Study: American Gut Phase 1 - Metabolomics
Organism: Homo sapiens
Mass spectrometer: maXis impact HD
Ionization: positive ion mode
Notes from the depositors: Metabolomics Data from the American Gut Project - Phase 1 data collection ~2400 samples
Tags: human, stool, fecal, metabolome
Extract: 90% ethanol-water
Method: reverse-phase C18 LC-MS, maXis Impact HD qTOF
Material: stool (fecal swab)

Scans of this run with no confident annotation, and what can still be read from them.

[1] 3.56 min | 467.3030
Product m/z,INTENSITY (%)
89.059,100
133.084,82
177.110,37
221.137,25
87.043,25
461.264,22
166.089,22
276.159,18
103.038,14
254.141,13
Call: Best ion formula, uncertain: C26H43O7+. A better scan would help confirm this. Much of the strong signal is not assigned to this ion.

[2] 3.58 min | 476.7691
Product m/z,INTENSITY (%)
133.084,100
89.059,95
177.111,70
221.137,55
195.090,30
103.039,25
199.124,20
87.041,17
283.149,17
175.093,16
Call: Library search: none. No confident formula. By mass alone: 103.039 C4H7O3+, 89.059 C4H9O2+. Possible markers: 89.059 (polyethylene glycol unit).

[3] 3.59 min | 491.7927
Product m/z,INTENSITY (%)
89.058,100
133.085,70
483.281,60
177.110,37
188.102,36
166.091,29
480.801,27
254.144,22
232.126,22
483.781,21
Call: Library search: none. No confident formula.

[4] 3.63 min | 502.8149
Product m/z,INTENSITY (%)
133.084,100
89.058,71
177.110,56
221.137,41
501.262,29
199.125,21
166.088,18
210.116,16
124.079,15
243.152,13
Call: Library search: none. No confident formula.

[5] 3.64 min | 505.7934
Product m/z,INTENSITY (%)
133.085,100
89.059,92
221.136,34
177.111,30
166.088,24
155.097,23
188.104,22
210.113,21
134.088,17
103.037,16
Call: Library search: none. No confident formula. By mass alone: 89.059 C4H9O2+. Possible markers: 89.059 (polyethylene glycol unit).

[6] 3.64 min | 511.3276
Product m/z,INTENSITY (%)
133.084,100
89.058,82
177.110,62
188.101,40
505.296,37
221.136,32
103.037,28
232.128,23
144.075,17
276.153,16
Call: Best ion formula, uncertain: C28H47O8+. A better scan would help confirm this. Much of the strong signal is not assigned to this ion.

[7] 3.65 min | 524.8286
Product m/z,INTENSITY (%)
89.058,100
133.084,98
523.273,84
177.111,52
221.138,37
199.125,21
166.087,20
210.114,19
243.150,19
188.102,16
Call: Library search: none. No confident formula. By mass alone: 166.087 C9H12NO2+.

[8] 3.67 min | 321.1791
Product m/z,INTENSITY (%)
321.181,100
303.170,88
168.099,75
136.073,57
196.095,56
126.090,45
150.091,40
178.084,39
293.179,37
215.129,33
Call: Ion C17H25N2O4+, likely [M+H]+ of C17H24N2O4; structure open. (p = 0.84)

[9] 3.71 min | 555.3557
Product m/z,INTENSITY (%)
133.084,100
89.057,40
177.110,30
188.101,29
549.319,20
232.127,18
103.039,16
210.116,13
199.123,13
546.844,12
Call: Best ion formula, uncertain: C30H51O9+. A better scan would help confirm this. Much of the strong signal is not assigned to this ion.

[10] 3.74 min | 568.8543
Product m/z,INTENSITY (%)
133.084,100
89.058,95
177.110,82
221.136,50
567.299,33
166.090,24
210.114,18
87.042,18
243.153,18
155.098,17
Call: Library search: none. No confident formula.

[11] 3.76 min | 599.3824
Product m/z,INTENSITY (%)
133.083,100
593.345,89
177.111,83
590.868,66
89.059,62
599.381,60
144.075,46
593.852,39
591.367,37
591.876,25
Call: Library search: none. No confident formula. By mass alone: 89.059 C4H9O2+. Possible markers: 89.059 (polyethylene glycol unit).

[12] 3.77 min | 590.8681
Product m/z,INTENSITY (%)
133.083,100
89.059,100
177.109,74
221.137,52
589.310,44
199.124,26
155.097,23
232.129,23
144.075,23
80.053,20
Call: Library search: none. No confident formula. By mass alone: 89.059 C4H9O2+. Possible markers: 89.059 (polyethylene glycol unit).

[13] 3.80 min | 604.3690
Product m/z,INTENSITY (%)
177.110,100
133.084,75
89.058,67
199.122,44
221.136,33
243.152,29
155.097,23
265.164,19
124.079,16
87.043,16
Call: Best ion formula, uncertain: C30H54NO11+. A better scan would help confirm this. Much of the strong signal is not assigned to this ion.

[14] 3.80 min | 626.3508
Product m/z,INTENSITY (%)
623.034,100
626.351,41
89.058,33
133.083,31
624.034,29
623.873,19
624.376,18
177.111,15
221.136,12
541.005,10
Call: Best ion formula, uncertain: C32H52NO11+. A better scan would help confirm this. Much of the strong signal is not assigned to this ion.

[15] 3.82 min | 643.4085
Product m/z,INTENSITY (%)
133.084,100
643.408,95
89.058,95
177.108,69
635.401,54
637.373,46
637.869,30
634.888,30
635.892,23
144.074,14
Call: Best ion formula, uncertain: C34H59O11+. A better scan would help confirm this. Much of the strong signal is not assigned to this ion.

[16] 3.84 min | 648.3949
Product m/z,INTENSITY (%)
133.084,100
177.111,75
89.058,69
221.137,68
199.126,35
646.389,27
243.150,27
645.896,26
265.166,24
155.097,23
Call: Best ion formula, uncertain: C32H58NO12+. A better scan would help confirm this. Much of the strong signal is not assigned to this ion.

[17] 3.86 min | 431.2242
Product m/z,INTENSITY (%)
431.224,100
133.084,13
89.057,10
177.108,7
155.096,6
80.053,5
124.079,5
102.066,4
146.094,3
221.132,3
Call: Best ion formula, uncertain: C19H36NaO9+. This ion alone may not settle the call.

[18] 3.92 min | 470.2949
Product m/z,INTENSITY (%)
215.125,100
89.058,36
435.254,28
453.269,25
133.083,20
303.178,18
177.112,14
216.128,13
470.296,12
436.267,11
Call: Ion formula C21H44NO10+; adduct and structure open. A better scan would help confirm this. Much of the strong signal is not assigned to this ion.

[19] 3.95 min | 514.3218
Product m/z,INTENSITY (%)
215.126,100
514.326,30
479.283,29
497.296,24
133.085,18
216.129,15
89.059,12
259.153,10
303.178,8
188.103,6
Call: Ion formula C23H48NO11+; adduct and structure open. A better scan would help confirm this.

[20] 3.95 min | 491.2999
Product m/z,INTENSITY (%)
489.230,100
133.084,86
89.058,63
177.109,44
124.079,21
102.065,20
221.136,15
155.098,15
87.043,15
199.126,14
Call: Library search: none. No confident formula. By mass alone: 102.065 C3H8N3O+, 87.043 C4H7O2+.

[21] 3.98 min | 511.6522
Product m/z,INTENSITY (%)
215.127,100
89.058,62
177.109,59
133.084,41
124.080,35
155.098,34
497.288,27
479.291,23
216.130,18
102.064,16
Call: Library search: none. No confident formula.

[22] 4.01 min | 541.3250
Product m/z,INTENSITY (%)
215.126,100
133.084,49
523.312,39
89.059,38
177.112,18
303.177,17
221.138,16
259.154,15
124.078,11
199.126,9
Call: Best ion formula, uncertain: C25H49O12+. A better scan would help confirm this. (p = 0.59).
Ranked candidates for C25H48O12 [M+H]+: O=C(O)CCCCCCCC(=O)OCCOCCOCCOCCOCCOCCOCCOCCO (in silico), p=10%; not listed, p=90%

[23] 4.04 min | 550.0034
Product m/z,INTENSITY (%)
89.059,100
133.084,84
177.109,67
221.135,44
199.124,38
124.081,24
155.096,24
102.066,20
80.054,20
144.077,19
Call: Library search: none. No confident formula. By mass alone: 102.066 C3H8N3O+, 89.059 C4H9O2+. Possible markers: 89.059 (polyethylene glycol unit).

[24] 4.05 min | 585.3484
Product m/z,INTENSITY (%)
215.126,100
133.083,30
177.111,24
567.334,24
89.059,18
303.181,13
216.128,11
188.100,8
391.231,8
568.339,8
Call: Best ion formula, uncertain: C27H53O13+. A better scan would help confirm this.

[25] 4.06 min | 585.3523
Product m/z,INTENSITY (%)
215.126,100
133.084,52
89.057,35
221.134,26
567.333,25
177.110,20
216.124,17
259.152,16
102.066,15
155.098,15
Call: Best ion formula, uncertain: C33H49N2O7+. This ion alone may not settle the call.

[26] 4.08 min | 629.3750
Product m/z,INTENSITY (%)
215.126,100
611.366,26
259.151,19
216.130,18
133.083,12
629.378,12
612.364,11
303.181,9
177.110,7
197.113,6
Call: Best ion formula, uncertain: C29H57O14+. A better scan would help confirm this.

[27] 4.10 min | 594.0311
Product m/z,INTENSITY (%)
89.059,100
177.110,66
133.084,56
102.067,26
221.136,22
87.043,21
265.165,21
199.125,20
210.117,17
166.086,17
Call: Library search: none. No confident formula. By mass alone: 89.059 C4H9O2+, 87.043 C4H7O2+. Possible markers: 89.059 (polyethylene glycol unit).

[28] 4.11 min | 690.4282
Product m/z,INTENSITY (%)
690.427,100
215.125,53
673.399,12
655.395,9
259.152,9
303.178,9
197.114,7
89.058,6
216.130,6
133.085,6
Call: Best ion formula, uncertain: C31H64NO15+. This ion alone may not settle the call.

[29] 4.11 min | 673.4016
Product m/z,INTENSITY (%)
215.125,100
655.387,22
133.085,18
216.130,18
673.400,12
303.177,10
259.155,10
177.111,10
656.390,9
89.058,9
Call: Best ion formula, uncertain: C31H61O15+. A better scan would help confirm this. Much of the strong signal is not assigned to this ion.

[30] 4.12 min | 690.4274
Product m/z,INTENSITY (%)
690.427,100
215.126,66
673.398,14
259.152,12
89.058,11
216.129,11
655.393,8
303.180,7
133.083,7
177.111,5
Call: Best ion formula, uncertain: C31H64NO15+. This ion alone may not settle the call.
